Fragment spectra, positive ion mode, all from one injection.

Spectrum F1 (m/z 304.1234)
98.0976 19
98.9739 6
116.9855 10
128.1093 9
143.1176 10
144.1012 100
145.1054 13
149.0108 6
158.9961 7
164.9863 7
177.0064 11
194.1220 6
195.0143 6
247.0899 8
Low-mass fragments fit 98.0976 C6H12N+. RT 147 s.

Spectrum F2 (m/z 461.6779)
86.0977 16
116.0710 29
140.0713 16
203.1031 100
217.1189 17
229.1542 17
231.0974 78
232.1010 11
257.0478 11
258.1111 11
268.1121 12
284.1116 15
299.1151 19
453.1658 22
Low-mass fragments fit 116.0710 C5H10NO2+, 86.0977 C5H12N+. Possible markers: 86.0977 (leucine or isoleucine immonium). RT 158 s.

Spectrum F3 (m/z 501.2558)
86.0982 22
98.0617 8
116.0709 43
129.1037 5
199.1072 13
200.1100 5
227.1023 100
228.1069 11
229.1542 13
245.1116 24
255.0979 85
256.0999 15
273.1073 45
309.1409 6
Low-mass fragments fit 116.0709 C5H10NO2+, 86.0982 C5H12N+. Possible markers: 86.0982 (leucine or isoleucine immonium). RT 168 s.

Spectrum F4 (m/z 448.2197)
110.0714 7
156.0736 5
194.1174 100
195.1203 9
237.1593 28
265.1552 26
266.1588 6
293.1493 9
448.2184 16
Unknown. RT 198 s.

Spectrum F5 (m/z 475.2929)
70.0676 14
120.0812 39 C8H10N+
183.1496 7 C10H19N2O+
219.1499 11 C13H19N2O+
229.1542 100 C11H21N2O3+
230.1573 15
233.0788 6 C13H13O4+
261.1259 6
279.1395 16
291.0782 6
297.1466 14
299.1073 7
309.0880 19
327.0969 11
Ion formula probably C25H39N4O5+. Estimated probability 0.59. RT 225 s.
Ranked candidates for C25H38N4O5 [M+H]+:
CCC(C)C(NC(=O)C1CCCN1C(=O)C(Cc1ccccc1)NC(=O)C(N)C(C)C)C(=O)O (in silico) 0.05
CCC(C)C(NC(=O)C1CCCN1C(=O)C(N)Cc1ccccc1)C(=O)NC(C(=O)O)C(C)C 0.04
CCC(C)C(NC(=O)C1CCCN1C(=O)C(NC(=O)C(N)Cc1ccccc1)C(C)C)C(=O)O (in silico) 0.03
CC(C)CC(NC(=O)C1CCCN1C(=O)C(NC(=O)C(N)Cc1ccccc1)C(C)C)C(=O)O (in silico) 0.03
other 0.85

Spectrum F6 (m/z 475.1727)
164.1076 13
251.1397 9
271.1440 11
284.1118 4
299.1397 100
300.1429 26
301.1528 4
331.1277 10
Losses from the precursor: C6H8O6 to 299.1397. Tentative formulas, best first: C23H27N2O9+ 0.11. RT 237 s.

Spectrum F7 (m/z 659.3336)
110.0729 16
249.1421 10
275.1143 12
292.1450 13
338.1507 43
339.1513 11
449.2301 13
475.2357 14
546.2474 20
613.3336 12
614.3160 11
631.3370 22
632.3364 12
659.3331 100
Losses from the precursor: CO to 631.3370, CH3NO to 614.3160, CH2O2 to 613.3336. RT 268 s.

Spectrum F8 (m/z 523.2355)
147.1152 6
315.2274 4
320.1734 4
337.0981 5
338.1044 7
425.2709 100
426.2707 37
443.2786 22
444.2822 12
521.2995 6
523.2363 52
Losses from the precursor: SO3 to 443.2786. Tentative formulas, best first: C27H41O6P2+ 0.13. RT 268 s.

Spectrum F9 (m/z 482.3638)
104.1077 53 C5H14NO+
125.0012 17 C2H6O4P+
155.0121 24
179.0017 11
181.0290 16
184.0747 51
215.0246 22
240.1037 11
313.2760 100 C19H37O3+
314.2775 10
407.0567 28
409.0563 12
480.3491 45
482.3633 28 C24H53NO6P+ precursor
Likely the lipid LPC O-16:0 (C24H52NO6P, [M+H]+). Estimated probability 0.71. RT 402 s.

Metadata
Sample origin: Homo sapiens
Acquired on: maXis
Preparation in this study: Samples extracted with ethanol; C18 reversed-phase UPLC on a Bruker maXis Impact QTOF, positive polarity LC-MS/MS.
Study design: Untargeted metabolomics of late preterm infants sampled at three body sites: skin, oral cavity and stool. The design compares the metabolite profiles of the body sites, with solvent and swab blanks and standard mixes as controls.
Clinical group: healthy late preterm infant
Material: feces
Method: C18 RP-UPLC maXis Impact positive mode
Tags: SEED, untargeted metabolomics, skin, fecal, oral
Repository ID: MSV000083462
